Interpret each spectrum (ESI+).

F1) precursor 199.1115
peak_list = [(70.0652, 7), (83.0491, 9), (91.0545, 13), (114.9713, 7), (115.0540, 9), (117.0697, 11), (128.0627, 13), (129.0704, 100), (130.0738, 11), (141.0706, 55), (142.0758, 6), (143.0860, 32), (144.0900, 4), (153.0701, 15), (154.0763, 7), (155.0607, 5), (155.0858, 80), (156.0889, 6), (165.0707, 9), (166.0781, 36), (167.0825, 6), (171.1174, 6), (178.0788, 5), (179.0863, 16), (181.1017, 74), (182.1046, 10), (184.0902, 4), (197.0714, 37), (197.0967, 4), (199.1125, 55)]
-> Likely formula C14H14O ([M+H]+, ion C14H15O+). RT 1033 s.
Annotated peaks: 83.0491 C5H7O+ | 91.0545 C7H7+ | 115.0540 C9H7+ (loss of C5H8O) | 117.0697 C9H9+ (loss of C5H6O) | 128.0627 C10H8+• | 129.0704 C10H9+ (loss of C4H6O) | 141.0706 C11H9+ (loss of C3H6O) | 143.0860 C11H11+ (loss of C3H4O) | 153.0701 C12H9+ (loss of C2H6O) | 155.0858 C12H11+ (loss of C2H4O) | 165.0707 C13H9+ (loss of CH6O) | 166.0781 C13H10+• | 171.1174 C13H15+ (loss of CO) | 181.1017 C14H13+ (loss of H2O) | 199.1125 C14H15O+ (precursor)

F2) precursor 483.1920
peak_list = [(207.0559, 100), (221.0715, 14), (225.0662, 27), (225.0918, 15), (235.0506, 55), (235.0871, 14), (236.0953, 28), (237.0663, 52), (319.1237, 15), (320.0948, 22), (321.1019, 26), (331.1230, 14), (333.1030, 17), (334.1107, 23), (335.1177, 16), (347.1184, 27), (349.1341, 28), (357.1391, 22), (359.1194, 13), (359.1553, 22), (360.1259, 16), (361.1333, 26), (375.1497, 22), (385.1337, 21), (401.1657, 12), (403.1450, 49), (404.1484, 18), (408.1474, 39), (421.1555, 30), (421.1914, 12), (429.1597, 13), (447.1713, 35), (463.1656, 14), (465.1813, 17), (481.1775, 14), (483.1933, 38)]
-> Best ion formula, uncertain: C29H27N2O5+. RT 1035 s.
Annotated peaks: 207.0559 C13H7N2O+ | 221.0715 C14H9N2O+ | 225.0662 C13H9N2O2+ | 225.0918 C15H13O2+ | 235.0871 C15H11N2O+ | 236.0953 C15H12N2O+• | 237.0663 C14H9N2O2+ | 319.1237 C23H15N2+ | 320.0948 C22H12N2O+• | 321.1019 C22H13N2O+ | 331.1230 C24H15N2+ | 333.1030 C23H13N2O+ | 334.1107 C23H14N2O+• | 335.1177 C23H15N2O+ | 347.1184 C24H15N2O+ | 349.1341 C24H17N2O+ | 357.1391 C26H17N2+ | 359.1553 C26H19N2+ | 360.1259 C25H16N2O+• | 361.1333 C25H17N2O+ | 375.1497 C26H19N2O+ | 385.1337 C27H17N2O+ (loss of C2H10O4) | 401.1657 C28H21N2O+ (loss of CH6O4) | 403.1450 C27H19N2O2+ (loss of C2H8O3) | 408.1474 C26H20N2O3+• | 421.1555 C27H21N2O3+ (loss of C2H6O2) | 421.1914 C28H25N2O2+ (loss of CH2O3) | 429.1597 C29H21N2O2+ (loss of 3 H2O) | 447.1713 C29H23N2O3+ (loss of 2 H2O) | 465.1813 C29H25N2O4+ (loss of H2O) | 483.1933 C29H27N2O5+ (precursor)

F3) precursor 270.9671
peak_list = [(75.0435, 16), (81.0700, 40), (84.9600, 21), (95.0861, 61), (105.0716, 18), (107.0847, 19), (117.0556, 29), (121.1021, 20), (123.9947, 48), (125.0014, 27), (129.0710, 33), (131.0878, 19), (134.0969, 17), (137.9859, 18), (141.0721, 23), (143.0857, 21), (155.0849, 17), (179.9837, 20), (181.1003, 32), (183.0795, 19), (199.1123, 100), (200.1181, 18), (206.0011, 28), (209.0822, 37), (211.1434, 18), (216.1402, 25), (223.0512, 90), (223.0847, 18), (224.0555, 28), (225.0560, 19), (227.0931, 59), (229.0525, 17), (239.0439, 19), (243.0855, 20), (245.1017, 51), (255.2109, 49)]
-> No confident formula. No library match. RT 1035 s.

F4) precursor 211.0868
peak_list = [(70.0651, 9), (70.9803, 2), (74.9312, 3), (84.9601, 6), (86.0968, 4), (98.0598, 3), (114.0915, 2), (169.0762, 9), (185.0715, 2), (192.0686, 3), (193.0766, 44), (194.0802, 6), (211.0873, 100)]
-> [M+H]+ of C13H10N2O, probably 1-acetyl beta carboline, CC(=O)c1nccc2c1[nH]c1ccccc12. RT 1035 s.
Candidates for C13H10N2O [M+H]+, with the chance of each: 1-acetyl beta carboline, CC(=O)c1nccc2c1[nH]c1ccccc12, p=87% | something else, p=13%
Annotated peaks: 169.0762 C11H9N2+ (loss of C2H2O) | 185.0715 C11H9N2O+ (loss of C2H2) | 193.0766 C13H9N2+ (loss of H2O) | 211.0873 C13H11N2O+ (precursor)

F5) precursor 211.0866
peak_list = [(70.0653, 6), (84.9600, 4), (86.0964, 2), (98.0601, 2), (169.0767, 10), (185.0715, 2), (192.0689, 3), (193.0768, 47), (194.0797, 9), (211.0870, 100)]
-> [M+H]+ of C13H10N2O, probably 1-acetyl beta carboline, CC(=O)c1nccc2c1[nH]c1ccccc12. RT 1036 s.
Candidates for C13H10N2O [M+H]+, with the chance of each: 1-acetyl beta carboline, CC(=O)c1nccc2c1[nH]c1ccccc12, p=90% | something else, p=10%
Annotated peaks: 169.0767 C11H9N2+ (loss of C2H2O) | 185.0715 C11H9N2O+ (loss of C2H2) | 193.0768 C13H9N2+ (loss of H2O) | 211.0870 C13H11N2O+ (precursor)

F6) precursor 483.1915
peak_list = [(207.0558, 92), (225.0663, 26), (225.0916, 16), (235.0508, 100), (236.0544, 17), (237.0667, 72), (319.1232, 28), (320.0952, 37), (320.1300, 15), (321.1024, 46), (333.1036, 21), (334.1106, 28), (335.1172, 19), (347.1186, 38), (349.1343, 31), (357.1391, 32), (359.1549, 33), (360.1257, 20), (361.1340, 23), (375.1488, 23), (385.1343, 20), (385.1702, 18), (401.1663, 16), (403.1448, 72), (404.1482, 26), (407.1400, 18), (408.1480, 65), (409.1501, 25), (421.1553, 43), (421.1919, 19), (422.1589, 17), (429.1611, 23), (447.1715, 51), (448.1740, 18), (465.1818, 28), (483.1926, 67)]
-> Best ion formula, uncertain: C29H27N2O5+. RT 1038 s.
Annotated peaks: 207.0558 C13H7N2O+ | 225.0663 C13H9N2O2+ | 225.0916 C15H13O2+ | 237.0667 C14H9N2O2+ | 319.1232 C23H15N2+ | 320.0952 C22H12N2O+• | 320.1300 C20H18NO3+ | 321.1024 C22H13N2O+ | 333.1036 C23H13N2O+ | 334.1106 C23H14N2O+• | 335.1172 C20H17NO4+• | 347.1186 C24H15N2O+ | 349.1343 C24H17N2O+ | 357.1391 C26H17N2+ | 359.1549 C26H19N2+ | 360.1257 C25H16N2O+• | 361.1340 C25H17N2O+ | 375.1488 C26H19N2O+ | 385.1343 C27H17N2O+ (loss of C2H10O4) | 385.1702 C28H21N2+ (loss of CH6O5) | 401.1663 C28H21N2O+ (loss of CH6O4) | 403.1448 C27H19N2O2+ (loss of C2H8O3) | 407.1400 C26H19N2O3+ (loss of C3H8O2) | 408.1480 C26H20N2O3+• | 421.1553 C27H21N2O3+ (loss of C2H6O2) | 421.1919 C28H25N2O2+ (loss of CH2O3) | 429.1611 C29H21N2O2+ (loss of 3 H2O) | 447.1715 C29H23N2O3+ (loss of 2 H2O) | 465.1818 C29H25N2O4+ (loss of H2O) | 483.1926 C29H27N2O5+ (precursor)

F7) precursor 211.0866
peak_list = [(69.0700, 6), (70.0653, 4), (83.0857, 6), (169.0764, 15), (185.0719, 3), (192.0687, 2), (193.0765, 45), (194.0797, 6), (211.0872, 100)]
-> [M+H]+ of C13H10N2O, probably 1-acetyl beta carboline, CC(=O)c1nccc2c1[nH]c1ccccc12. RT 1038 s.
Candidates for C13H10N2O [M+H]+, with the chance of each: 1-acetyl beta carboline, CC(=O)c1nccc2c1[nH]c1ccccc12, p=89% | something else, p=11%
Annotated peaks: 169.0764 C11H9N2+ (loss of C2H2O) | 185.0719 C11H9N2O+ (loss of C2H2) | 193.0765 C13H9N2+ (loss of H2O) | 211.0872 C13H11N2O+ (precursor)

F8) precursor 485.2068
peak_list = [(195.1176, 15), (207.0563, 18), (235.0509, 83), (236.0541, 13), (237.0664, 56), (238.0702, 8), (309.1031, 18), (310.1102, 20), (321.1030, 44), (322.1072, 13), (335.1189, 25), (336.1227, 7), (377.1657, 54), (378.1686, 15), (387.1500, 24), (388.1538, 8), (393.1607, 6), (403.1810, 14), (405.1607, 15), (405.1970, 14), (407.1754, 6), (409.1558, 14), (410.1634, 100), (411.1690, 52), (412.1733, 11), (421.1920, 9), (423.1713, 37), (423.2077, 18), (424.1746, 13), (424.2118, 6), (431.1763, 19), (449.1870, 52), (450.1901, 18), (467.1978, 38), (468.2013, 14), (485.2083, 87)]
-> Likely formula C29H28N2O5 ([M+H]+, ion C29H29N2O5+). RT 1047 s.
Annotated peaks: 195.1176 C15H15+ | 207.0563 C13H7N2O+ | 237.0664 C14H9N2O2+ | 309.1031 C21H13N2O+ | 310.1102 C21H14N2O+• | 321.1030 C22H13N2O+ | 335.1189 C23H15N2O+ | 377.1657 C26H21N2O+ | 387.1500 C27H19N2O+ (loss of C2H10O4) | 393.1607 C26H21N2O2+ (loss of C3H8O3) | 403.1810 C28H23N2O+ (loss of CH6O4) | 405.1607 C27H21N2O2+ (loss of C2H8O3) | 405.1970 C28H25N2O+ (loss of CH4O4) | 407.1754 C27H23N2O2+ (loss of C2H6O3) | 409.1558 C26H21N2O3+ (loss of C3H8O2) | 410.1634 C26H22N2O3+• | 421.1920 C28H25N2O2+ (loss of CH2O2 + H2O) | 423.1713 C27H23N2O3+ (loss of C2H6O2) | 423.2077 C28H27N2O2+ (loss of CH2O3) | 431.1763 C29H23N2O2+ (loss of 3 H2O) | 449.1870 C29H25N2O3+ (loss of 2 H2O) | 467.1978 C29H27N2O4+ (loss of H2O) | 485.2083 C29H29N2O5+ (precursor)

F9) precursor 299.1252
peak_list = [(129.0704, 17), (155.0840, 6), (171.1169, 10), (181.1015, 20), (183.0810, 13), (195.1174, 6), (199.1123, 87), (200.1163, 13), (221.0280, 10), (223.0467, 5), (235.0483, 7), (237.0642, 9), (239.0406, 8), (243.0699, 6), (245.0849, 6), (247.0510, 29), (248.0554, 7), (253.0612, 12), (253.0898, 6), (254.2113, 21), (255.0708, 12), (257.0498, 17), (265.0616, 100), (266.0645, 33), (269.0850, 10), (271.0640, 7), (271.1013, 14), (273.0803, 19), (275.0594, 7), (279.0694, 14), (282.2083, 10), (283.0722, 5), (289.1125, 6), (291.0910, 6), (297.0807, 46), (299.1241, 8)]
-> Likely metal adduct ion. RT 1048 s.

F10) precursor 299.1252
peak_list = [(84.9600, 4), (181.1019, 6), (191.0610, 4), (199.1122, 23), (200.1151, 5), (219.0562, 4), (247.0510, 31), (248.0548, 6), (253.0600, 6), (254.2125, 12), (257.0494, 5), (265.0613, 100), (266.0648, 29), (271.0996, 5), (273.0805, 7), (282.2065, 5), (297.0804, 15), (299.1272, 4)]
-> Likely metal adduct ion. RT 1049 s.

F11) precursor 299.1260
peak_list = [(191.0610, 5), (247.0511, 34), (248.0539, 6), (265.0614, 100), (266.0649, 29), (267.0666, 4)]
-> Likely metal adduct ion. RT 1052 s.

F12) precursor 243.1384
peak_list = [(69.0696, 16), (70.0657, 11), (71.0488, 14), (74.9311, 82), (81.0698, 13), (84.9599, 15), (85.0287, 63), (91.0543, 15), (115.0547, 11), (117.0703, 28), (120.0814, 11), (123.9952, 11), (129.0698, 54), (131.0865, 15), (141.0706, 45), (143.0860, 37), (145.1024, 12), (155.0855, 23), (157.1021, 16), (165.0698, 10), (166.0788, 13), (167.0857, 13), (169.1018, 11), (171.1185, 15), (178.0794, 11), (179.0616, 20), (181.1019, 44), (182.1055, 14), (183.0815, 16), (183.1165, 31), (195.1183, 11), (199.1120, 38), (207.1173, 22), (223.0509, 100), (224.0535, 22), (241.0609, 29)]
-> Precursor loses 2 H2O to 207.1173. By mass alone: 169.1018 C13H13+, 157.1021 C12H13+, 155.0855 C12H11+, 143.0860 C11H11+, 141.0706 C11H9+, 131.0865 C10H11+, 129.0698 C10H9+, 120.0814 C8H10N+, 117.0703 C9H9+, 115.0547 C9H7+, 91.0543 C7H7+, 85.0287 C4H5O2+, 81.0698 C6H9+, 70.0657 C4H8N+, 69.0696 C5H9+. No confident formula. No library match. RT 1054 s.

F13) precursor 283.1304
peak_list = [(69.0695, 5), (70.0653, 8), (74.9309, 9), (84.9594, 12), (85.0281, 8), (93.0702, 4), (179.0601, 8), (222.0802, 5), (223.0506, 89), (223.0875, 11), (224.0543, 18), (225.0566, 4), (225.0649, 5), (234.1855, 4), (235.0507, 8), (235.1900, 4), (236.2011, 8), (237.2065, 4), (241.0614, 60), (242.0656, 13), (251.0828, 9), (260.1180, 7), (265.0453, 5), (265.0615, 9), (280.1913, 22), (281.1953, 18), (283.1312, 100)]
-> By mass alone: 85.0281 C4H5O2+, 70.0653 C4H8N+, 69.0695 C5H9+. No confident formula. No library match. RT 1055 s.

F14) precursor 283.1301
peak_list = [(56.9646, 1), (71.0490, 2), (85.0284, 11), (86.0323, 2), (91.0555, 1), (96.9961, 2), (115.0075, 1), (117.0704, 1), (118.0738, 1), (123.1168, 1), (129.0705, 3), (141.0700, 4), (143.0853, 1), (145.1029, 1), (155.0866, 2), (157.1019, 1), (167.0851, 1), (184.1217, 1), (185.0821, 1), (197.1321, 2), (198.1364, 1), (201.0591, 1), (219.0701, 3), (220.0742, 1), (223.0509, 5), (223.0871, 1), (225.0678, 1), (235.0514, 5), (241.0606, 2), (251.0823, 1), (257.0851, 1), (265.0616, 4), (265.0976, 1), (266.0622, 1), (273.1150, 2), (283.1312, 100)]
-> Composition C16H20NaO3+; not identified further. Another ion of the same compound would help confirm this. RT 1059 s.

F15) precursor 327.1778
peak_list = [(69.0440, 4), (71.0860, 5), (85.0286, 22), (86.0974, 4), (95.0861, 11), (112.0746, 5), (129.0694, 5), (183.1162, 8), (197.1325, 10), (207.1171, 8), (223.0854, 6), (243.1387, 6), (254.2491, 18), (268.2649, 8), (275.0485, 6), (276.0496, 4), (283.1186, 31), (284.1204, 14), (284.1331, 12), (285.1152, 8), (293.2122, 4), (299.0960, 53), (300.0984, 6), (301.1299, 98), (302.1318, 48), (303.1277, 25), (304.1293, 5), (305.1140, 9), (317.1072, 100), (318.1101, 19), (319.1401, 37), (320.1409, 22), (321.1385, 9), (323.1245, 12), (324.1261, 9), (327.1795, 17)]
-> By mass alone: 95.0861 C7H11+, 85.0286 C4H5O2+. No confident formula. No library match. RT 1065 s.

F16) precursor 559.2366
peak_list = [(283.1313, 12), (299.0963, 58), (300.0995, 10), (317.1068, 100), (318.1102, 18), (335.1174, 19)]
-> No confident formula. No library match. RT 1066 s.

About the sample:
Source: Pseudomonas aurantiaca
Mass spectrometer: maXis
Preparation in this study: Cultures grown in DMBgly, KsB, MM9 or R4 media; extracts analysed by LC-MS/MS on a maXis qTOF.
Medium: KsB
Strain: PB-St2
Study: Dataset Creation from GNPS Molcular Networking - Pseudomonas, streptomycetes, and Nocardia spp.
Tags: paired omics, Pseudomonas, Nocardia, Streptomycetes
